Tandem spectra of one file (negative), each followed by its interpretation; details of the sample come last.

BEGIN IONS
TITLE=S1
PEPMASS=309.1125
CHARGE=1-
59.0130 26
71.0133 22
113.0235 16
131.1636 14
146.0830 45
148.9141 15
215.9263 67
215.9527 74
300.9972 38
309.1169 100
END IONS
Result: Formula: undetermined. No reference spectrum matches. The spectrum may be mixed. RT 147 s. CE 40.

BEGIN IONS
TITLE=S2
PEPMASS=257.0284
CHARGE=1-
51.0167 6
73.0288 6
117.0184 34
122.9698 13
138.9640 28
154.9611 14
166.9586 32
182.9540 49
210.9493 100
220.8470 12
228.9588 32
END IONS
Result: Reads as inorganic or metal-containing ion. The spectrum may be mixed. RT 150 s. CE 40.

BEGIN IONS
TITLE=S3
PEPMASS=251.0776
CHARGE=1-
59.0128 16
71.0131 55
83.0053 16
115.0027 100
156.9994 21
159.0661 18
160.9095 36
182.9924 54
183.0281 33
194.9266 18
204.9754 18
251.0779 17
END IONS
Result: Best ion formula, uncertain: C9H15O8-. Another ion of the same compound would help confirm this. The spectrum may be mixed. RT 150 s. CE 40.
Peaks:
  m/z 59.0128 C2H3O2-
  m/z 71.0131 C3H3O2-
  m/z 115.0027 C4H3O4-
  m/z 183.0281 C8H7O5- (loss of CH8O3)
  m/z 251.0779 precursor

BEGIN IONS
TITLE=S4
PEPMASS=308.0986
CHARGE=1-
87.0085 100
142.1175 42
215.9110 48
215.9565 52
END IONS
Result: Likely formula C11H19NO9 ([M-H]-, ion C11H18NO9-). Some main peaks are unassigned, so the spectrum may be mixed. The spectrum may be mixed. RT 147 s. CE 40.

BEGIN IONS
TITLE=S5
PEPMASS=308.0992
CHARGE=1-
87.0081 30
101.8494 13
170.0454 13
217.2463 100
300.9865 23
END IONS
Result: Best ion formula, uncertain: C11H18NO9-. Some main peaks are unassigned, so the spectrum may be mixed. The spectrum may be mixed. RT 147 s. CE 40.

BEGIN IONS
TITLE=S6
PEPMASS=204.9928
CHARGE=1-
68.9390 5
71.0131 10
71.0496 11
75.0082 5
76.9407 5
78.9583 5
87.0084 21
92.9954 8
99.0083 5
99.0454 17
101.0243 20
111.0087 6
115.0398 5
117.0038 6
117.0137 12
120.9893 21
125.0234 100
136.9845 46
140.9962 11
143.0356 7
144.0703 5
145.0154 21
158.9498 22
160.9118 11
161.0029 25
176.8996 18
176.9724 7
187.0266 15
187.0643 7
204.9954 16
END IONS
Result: Formula: undetermined. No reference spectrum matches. The spectrum may be mixed. RT 146 s. CE 40.

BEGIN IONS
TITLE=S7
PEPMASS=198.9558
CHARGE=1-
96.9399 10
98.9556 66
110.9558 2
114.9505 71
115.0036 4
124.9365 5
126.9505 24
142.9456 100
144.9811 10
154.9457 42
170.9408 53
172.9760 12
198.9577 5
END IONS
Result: Reads as inorganic or metal-containing ion. The spectrum may be mixed. RT 150 s. CE 40.

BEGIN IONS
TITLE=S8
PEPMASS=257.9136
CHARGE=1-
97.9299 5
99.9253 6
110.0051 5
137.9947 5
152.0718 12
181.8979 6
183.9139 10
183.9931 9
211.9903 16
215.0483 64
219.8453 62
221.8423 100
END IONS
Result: Reads as inorganic or metal-containing ion. The spectrum may be mixed. RT 149 s. CE 40.

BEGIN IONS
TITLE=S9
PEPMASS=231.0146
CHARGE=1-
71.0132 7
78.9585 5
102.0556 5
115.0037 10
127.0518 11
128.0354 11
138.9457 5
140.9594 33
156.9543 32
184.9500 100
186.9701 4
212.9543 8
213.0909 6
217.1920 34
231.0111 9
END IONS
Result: Formula: undetermined. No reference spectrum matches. The spectrum may be mixed. RT 148 s. CE 40.

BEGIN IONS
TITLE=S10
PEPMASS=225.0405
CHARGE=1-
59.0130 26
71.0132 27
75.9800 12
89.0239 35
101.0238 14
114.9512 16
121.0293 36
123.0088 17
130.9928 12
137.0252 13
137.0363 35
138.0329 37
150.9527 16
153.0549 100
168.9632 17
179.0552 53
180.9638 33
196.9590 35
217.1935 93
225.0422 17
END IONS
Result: Composition C10H9O6-; not identified further. The spectrum may be mixed. RT 150 s. CE 40.

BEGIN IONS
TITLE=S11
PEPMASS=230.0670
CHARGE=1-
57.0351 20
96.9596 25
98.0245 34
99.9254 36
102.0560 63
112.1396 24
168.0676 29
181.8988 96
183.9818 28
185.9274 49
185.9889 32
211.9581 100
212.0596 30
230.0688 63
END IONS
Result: Precursor loses C5H8O4 to 98.0245. Formula: undetermined. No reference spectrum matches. The spectrum may be mixed. RT 146 s. CE 40.

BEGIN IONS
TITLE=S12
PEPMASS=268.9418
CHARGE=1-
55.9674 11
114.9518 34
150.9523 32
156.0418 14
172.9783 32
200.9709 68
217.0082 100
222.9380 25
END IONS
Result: Reads as inorganic or metal-containing ion. RT 148 s. CE 40.

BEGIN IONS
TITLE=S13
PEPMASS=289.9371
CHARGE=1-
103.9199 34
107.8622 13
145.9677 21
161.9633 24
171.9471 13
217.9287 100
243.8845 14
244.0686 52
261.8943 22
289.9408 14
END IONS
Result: Reads as inorganic or metal-containing ion. The spectrum may be mixed. RT 149 s. CE 40.

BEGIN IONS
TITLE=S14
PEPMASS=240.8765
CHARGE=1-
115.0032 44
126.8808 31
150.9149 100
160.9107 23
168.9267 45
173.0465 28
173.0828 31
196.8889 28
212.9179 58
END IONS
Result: Reads as inorganic or metal-containing ion. The spectrum may be mixed. RT 147 s. CE 40.

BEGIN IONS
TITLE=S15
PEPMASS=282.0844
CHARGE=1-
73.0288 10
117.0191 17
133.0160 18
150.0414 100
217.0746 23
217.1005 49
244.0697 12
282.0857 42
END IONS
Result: Best ion formula, uncertain: C10H12N5O5-. The spectrum may be mixed. RT 150 s. CE 40.
Peaks:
  m/z 73.0288 C3H5O2-
  m/z 150.0414 C5H4N5O-

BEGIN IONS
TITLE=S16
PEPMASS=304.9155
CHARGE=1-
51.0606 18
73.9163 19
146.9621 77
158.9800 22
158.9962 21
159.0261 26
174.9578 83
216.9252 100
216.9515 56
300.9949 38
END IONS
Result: Reads as inorganic or metal-containing ion. RT 147 s. CE 40.

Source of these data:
Species: Triticum aestivum
Acquired on: Thermo Q Exactive HF-X Orbitrap
Strain: Zhengmai 7698
Extract: 80% methanol
Material: grain
Method: negative polarity, C18
Sample: sample source: wheat grains; cultivar: ZM7698
Dataset: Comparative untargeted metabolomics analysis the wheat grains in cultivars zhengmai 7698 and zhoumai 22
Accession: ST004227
